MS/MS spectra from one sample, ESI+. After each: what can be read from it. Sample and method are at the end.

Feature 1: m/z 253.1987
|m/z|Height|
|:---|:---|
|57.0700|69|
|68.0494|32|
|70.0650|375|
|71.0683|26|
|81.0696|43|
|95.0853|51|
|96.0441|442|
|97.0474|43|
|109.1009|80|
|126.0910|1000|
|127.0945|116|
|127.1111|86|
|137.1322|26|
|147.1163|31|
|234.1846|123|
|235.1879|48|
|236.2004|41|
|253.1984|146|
The ion is C15H26NO2+. The selected precursor is its M+1 isotope peak. tR 11.1 min.

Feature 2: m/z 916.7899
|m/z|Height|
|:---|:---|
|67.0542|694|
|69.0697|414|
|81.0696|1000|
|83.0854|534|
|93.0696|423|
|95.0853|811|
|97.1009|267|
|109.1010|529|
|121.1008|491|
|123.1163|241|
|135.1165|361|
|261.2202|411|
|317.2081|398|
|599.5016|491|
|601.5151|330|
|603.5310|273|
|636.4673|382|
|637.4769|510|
Ion formula probably C57H106NO7+. tR 11.2 min.
Peaks:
  m/z 599.5016 C39H67O4+
  m/z 261.2202 C18H29O+
  m/z 135.1165 C10H15+
  m/z 123.1163 C9H15+
  m/z 121.1008 C9H13+
  m/z 109.1010 C8H13+
  m/z 97.1009 C7H13+
  m/z 95.0853 C7H11+
  m/z 93.0696 C7H9+
  m/z 83.0854 C6H11+
  m/z 81.0696 C6H9+
  m/z 69.0697 C5H9+
  m/z 67.0542 C5H7+

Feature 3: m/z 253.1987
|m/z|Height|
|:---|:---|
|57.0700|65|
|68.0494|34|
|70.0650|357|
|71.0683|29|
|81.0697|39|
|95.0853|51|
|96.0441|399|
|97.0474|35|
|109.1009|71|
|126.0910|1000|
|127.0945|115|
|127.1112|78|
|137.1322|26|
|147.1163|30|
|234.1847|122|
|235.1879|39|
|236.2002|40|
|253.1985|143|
The ion is C15H26NO2+. The selected precursor is its M+1 isotope peak. tR 11.3 min.

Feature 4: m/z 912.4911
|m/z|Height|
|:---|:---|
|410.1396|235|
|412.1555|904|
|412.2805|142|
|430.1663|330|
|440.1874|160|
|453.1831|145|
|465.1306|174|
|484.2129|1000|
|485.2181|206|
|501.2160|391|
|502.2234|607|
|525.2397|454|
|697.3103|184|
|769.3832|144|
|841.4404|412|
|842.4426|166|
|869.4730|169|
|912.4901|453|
Formula: undetermined. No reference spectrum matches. tR 11.2 min.

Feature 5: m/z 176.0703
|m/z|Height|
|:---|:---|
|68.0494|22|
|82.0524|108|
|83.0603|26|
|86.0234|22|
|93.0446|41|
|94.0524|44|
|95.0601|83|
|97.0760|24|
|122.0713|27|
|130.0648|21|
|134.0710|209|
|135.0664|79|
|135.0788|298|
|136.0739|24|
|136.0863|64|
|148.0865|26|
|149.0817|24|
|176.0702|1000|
The ion is C10H10NO2+. This ion alone may not settle the call. tR 11.4 min.

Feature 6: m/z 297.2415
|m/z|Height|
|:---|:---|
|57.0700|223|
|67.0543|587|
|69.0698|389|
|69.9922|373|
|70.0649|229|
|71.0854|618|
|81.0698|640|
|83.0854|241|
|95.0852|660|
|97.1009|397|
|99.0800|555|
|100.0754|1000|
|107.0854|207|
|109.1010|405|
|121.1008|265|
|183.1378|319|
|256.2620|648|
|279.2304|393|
Mass differences fit H2O to 279.2304. Low-mass fragments fit 121.1008 C9H13+, 109.1010 C8H13+, 107.0854 C8H11+, 99.0800 C6H11O+, 97.1009 C7H13+, 95.0852 C7H11+, 83.0854 C6H11+, 81.0698 C6H9+, 71.0854 C5H11+, 70.0649 C4H8N+, 69.0698 C5H9+, 67.0543 C5H7+, 57.0700 C4H9+. Formula: undetermined. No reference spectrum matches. tR 11.4 min.

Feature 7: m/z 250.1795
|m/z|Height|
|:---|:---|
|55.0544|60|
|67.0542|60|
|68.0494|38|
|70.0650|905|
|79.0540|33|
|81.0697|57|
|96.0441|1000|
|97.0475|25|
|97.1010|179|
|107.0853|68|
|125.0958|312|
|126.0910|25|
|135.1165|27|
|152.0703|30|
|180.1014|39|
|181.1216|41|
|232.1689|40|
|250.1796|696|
[M+H]+ of C15H23NO2; best candidate, uncertain: 1-(2,3-dihydro-1H-pyrrol-1-yl)-2-methyldec-8-ene-1,3-dione, CC=CCCCCC(=O)C(C)C(=O)N1C=CCC1. tR 11.4 min.
Ranked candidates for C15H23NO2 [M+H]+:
  1-(2,3-dihydro-1H-pyrrol-1-yl)-2-methyldec-8-ene-1,3-dione, CC=CCCCCC(=O)C(C)C(=O)N1C=CCC1: 51%
  not listed: 49%
Peaks:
  m/z 250.1796 C15H24NO2+ precursor
  m/z 232.1689 C15H22NO+ (loss of H2O)
  m/z 181.1216 C11H17O2+ (loss of C4H7N)
  m/z 125.0958 C8H13O+
  m/z 107.0853 C8H11+
  m/z 97.1010 C7H13+
  m/z 96.0441 C5H6NO+
  m/z 81.0697 C6H9+
  m/z 70.0650 C4H8N+
  m/z 67.0542 C5H7+
  m/z 55.0544 C4H7+

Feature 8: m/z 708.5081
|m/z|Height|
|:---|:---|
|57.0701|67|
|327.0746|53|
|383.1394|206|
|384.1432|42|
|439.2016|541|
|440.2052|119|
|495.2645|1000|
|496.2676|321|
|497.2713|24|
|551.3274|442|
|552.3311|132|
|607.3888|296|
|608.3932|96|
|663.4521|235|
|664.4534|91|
Mass differences fit C2H7N to 663.4521. Low-mass fragments fit 57.0701 C4H9+. Formula candidates: C46H66N3O3+, score 0.32. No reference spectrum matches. tR 11.4 min.

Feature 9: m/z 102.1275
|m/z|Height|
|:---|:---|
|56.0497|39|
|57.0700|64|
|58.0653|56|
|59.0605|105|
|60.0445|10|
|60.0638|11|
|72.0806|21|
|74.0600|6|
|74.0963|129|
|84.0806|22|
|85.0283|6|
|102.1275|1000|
[M+H]+ of C6H15N; best candidate, uncertain: Triethylamine, CCN(CC)CC. Likely class: Organonitrogen compounds. tR 11.2 min.
Ranked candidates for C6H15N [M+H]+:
  Triethylamine, CCN(CC)CC: 61%
  N,N-dimethylbutylamine, CCCCN(C)C: 4%
  hexylamine, CCCCCCN: 3%
  not listed: 32%
Peaks:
  m/z 102.1275 C6H16N+ precursor
  m/z 74.0963 C4H12N+ (loss of C2H4)
  m/z 72.0806 C4H10N+ (loss of C2H6)
  m/z 58.0653 C3H8N+ (loss of C3H8)
  m/z 57.0700 C4H9+ (loss of C2H7N)

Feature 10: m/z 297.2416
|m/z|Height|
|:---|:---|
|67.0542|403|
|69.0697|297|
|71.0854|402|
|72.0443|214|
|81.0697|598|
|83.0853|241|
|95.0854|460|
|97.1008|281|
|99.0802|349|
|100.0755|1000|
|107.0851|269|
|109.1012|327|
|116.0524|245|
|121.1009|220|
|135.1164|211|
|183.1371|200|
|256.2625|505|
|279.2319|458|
C18H33O3+; most likely C18H32O3 as [M+H]+. No structure assigned. tR 11.2 min.
Peaks:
  m/z 279.2319 C18H31O2+ (loss of H2O)
  m/z 183.1371 C11H19O2+
  m/z 135.1164 C10H15+
  m/z 121.1009 C9H13+
  m/z 109.1012 C8H13+
  m/z 107.0851 C8H11+
  m/z 99.0802 C6H11O+
  m/z 97.1008 C7H13+
  m/z 95.0854 C7H11+
  m/z 83.0853 C6H11+
  m/z 81.0697 C6H9+
  m/z 71.0854 C5H11+
  m/z 69.0697 C5H9+
  m/z 67.0542 C5H7+

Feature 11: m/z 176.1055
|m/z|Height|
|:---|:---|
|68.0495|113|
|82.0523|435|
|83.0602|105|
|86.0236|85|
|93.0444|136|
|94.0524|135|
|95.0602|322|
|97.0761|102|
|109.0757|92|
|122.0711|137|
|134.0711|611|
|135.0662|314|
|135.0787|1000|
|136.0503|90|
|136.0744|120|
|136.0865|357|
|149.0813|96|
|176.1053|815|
Low-mass fragments fit 136.0865 C7H10N3+, 135.0662 C6H7N4+, 134.0711 C7H8N3+, 122.0711 C6H8N3+, 109.0757 C6H9N2+, 68.0495 C4H6N+. Formula: undetermined. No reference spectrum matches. tR 11.3 min.

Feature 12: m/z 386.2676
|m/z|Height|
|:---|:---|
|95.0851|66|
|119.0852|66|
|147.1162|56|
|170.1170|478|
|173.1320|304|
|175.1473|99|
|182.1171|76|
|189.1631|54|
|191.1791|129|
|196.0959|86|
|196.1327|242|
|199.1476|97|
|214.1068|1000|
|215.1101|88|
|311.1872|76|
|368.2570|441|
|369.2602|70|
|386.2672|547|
C24H36NO3+; most likely C24H35NO3 as [M+H]+. No structure assigned. tR 11.3 min.
Peaks:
  m/z 386.2672 C24H36NO3+ precursor
  m/z 368.2570 C24H34NO2+ (loss of H2O)
  m/z 199.1476 C15H19+
  m/z 196.1327 C11H18NO2+
  m/z 196.0959 C10H14NO3+
  m/z 191.1791 C14H23+
  m/z 189.1631 C14H21+
  m/z 182.1171 C10H16NO2+
  m/z 175.1473 C13H19+
  m/z 173.1320 C13H17+
  m/z 170.1170 C9H16NO2+
  m/z 147.1162 C11H15+
  m/z 119.0852 C9H11+
  m/z 95.0851 C7H11+

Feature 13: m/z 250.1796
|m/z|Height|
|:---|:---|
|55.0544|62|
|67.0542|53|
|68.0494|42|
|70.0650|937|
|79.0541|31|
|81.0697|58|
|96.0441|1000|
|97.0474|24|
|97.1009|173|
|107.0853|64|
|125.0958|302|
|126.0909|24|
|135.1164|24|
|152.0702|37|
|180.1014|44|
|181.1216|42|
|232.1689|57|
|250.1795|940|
[M+H]+ of C15H23NO2; best candidate, uncertain: 1-(2,3-dihydro-1H-pyrrol-1-yl)-2-methyldec-8-ene-1,3-dione, CC=CCCCCC(=O)C(C)C(=O)N1C=CCC1. tR 11.1 min.
Ranked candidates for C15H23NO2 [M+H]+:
  1-(2,3-dihydro-1H-pyrrol-1-yl)-2-methyldec-8-ene-1,3-dione, CC=CCCCCC(=O)C(C)C(=O)N1C=CCC1: 51%
  not listed: 49%
Peaks:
  m/z 250.1795 C15H24NO2+ precursor
  m/z 232.1689 C15H22NO+ (loss of H2O)
  m/z 181.1216 C11H17O2+ (loss of C4H7N)
  m/z 180.1014 C10H14NO2+ (loss of C5H10)
  m/z 125.0958 C8H13O+
  m/z 107.0853 C8H11+
  m/z 97.1009 C7H13+
  m/z 96.0441 C5H6NO+
  m/z 81.0697 C6H9+
  m/z 70.0650 C4H8N+
  m/z 68.0494 C4H6N+
  m/z 67.0542 C5H7+
  m/z 55.0544 C4H7+

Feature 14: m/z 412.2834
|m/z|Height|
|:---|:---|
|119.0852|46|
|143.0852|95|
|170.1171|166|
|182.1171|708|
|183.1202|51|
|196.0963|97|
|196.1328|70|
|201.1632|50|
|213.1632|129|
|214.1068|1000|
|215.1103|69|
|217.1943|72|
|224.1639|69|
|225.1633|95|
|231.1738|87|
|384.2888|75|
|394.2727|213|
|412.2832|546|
The ion is C26H38NO3+. Likely class: Prenol lipids. tR 11.1 min.
Peaks:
  m/z 412.2832 C26H38NO3+ precursor
  m/z 394.2727 C26H36NO2+ (loss of H2O)
  m/z 384.2888 C25H38NO2+ (loss of CO)
  m/z 231.1738 C16H23O+
  m/z 225.1633 C17H21+
  m/z 224.1639 C13H22NO2+
  m/z 217.1943 C16H25+
  m/z 213.1632 C16H21+
  m/z 201.1632 C15H21+
  m/z 196.1328 C11H18NO2+
  m/z 196.0963 C10H14NO3+
  m/z 182.1171 C10H16NO2+
  m/z 170.1171 C9H16NO2+
  m/z 143.0852 C11H11+
  m/z 119.0852 C9H11+

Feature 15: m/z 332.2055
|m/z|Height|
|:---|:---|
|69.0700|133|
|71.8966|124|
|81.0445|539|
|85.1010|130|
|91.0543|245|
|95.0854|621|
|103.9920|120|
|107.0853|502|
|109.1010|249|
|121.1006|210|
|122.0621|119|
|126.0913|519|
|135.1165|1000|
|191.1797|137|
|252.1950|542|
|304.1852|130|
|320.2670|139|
Ion formula probably C16H30NO6+. A better scan would help confirm this. tR 11.4 min.
Peaks:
  m/z 252.1950 C15H26NO2+ (loss of CH4O4)
  m/z 191.1797 C14H23+
  m/z 135.1165 C10H15+
  m/z 121.1006 C9H13+
  m/z 109.1010 C8H13+
  m/z 107.0853 C8H11+
  m/z 95.0854 C7H11+
  m/z 91.0543 C7H7+
  m/z 85.1010 C6H13+
  m/z 69.0700 C5H9+

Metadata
Species named by the depositors: Alternaria
MS platform: Q Exactive
Study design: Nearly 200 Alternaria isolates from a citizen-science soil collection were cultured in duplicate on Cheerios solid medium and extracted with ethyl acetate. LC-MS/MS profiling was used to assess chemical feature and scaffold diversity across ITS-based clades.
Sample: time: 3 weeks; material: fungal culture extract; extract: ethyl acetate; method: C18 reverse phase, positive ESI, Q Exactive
Project: Chemical and Genetic Fungal Diversity
Repository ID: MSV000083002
